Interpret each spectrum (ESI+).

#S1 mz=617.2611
[299.139  100 <C17H19N2O3+> | 540.005  27 | 301.119  24 <C16H17N2O4+> | 617.260  22 <C33H37N4O8+ precursor> | 300.140  21 | 255.113  20 <C15H15N2O2+> | 283.109  16 <C16H15N2O3+> | 477.990  12 | 558.015  9 | 241.097  8 <C14H13N2O2+>]
Ion C33H37N4O8+, likely [M+H]+ of C33H36N4O8; structure open. Class: Tetrapyrroles and derivatives. Retention 5.8 min.

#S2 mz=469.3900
[415.358  100 <C28H47O2+> | 291.232  71 | 85.029  39 <C4H5O2+> | 135.117  32 <C10H15+> | 133.102  31 <C10H13+> | 109.102  31 <C8H13+> | 149.134  30 | 433.370  29 | 416.362  27 | 97.102  26 <C7H13+>]
Ion formula probably C28H53O5+. A better scan would help confirm this. Retention 8.9 min.

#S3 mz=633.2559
[299.139  100 <C17H19N2O3+> | 633.255  53 <C33H37N4O9+ precursor> | 300.144  21 | 429.165  17 <C22H25N2O7+> | 427.150  16 <C22H23N2O7+> | 327.135  11 <C18H19N2O4+> | 301.119  10 <C16H17N2O4+> | 255.114  8 <C15H15N2O2+> | 286.130  7 | 205.097  6 <C11H13N2O2+>]
Ion formula probably C33H37N4O9+. Retention 5.6 min.

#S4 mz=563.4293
[339.251  100 <C18H36NaO4+> | 563.428  36 <C32H60NaO6+ precursor> | 340.254  21 | 283.189  6 <C14H28NaO4+> | 561.408  5 | 247.166  4 <C14H24NaO2+> | 341.259  3]
Ion formula probably C32H60NaO6+. Retention 9.2 min.

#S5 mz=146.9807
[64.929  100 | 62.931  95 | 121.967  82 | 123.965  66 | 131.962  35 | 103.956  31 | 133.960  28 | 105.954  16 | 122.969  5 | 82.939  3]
Reads as inorganic or metal-containing ion. Retention 9.3 min.

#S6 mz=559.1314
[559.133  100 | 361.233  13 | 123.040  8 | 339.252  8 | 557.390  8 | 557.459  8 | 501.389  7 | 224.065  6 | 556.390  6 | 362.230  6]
Ion formula probably C25H27N4O7S2+. Retention 9.0 min.

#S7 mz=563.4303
[339.251  100 <C18H36NaO4+> | 563.428  44 <C32H60NaO6+ precursor> | 340.255  26 | 283.189  13 <C14H28NaO4+> | 561.400  8 | 341.257  6 | 282.284  4 | 310.314  4 | 247.164  3 | 281.299  3]
Ion formula probably C32H60NaO6+. A better scan would help confirm this. Retention 9.2 min.

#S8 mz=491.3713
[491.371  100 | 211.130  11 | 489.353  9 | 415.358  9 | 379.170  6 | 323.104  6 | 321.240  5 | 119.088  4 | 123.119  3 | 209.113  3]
Ion formula probably C30H51O5+. A better scan would help confirm this. Retention 9.0 min.

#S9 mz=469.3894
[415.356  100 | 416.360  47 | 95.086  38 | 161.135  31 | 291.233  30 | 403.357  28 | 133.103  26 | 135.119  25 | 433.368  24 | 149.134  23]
Ion formula probably C28H53O5+. A better scan would help confirm this. Retention 8.9 min.

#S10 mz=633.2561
[299.139  100 <C17H19N2O3+> | 633.255  44 <C33H37N4O9+ precursor> | 300.143  20 | 429.165  14 <C22H25N2O7+> | 427.151  13 <C22H23N2O7+> | 327.134  12 <C18H19N2O4+> | 301.118  10 <C16H17N2O4+> | 255.114  10 <C15H15N2O2+> | 205.098  7 <C11H13N2O2+> | 286.131  7]
Ion formula probably C33H37N4O9+. Retention 5.8 min.

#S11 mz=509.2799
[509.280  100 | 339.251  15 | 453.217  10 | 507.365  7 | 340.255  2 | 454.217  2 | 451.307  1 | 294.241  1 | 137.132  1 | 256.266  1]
Ion formula probably C29H43NaO4P+. This ion alone may not settle the call. Retention 8.2 min.

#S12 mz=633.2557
[299.139  100 <C17H19N2O3+> | 300.142  23 | 301.112  13 | 327.130  13 <C13H19N4O6+> | 427.150  12 <C22H23N2O7+> | 299.105  9 | 297.126  8 | 255.110  6 | 429.161  6 <C17H25N4O9+> | 285.124  5 <C16H17N2O3+>]
Ion formula probably C33H37N4O9+. This spectrum alone may not be enough to confirm it. Retention 5.4 min.

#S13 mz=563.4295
[339.252  100 <C18H36NaO4+> | 563.430  45 <C32H60NaO6+ precursor> | 561.411  20 | 340.255  16 | 310.311  14 | 247.167  12 <C14H24NaO2+> | 282.279  10 | 560.125  5 | 123.045  4 | 561.354  3]
Ion C32H60NaO6+, likely [M+Na]+ of C32H60O6; structure open. A better scan would help confirm this. Retention 9.1 min.

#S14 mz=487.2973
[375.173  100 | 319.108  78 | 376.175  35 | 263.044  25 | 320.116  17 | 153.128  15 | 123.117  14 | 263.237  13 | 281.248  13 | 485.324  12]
Tentatively CC(C)(C)c1cc2c(c(C(C)(C)C)c1)OP(=O)(O)Oc1c(cc(C(C)(C)C)cc1C(C)(C)C)C2 (C29H43O4P, [M+H]+). Retention 8.3 min.

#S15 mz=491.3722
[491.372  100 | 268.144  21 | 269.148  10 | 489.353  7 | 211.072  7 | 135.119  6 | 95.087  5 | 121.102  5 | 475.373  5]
Ion formula probably C30H51O5+. A better scan would help confirm this. Retention 9.0 min.

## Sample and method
Species: Homo sapiens
Acquired on: maXis
Preparation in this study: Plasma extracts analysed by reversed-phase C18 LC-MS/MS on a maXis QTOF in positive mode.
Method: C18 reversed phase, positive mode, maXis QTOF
Material: blood plasma
Data set: ONR - Human-Plasma - QTOF
MassIVE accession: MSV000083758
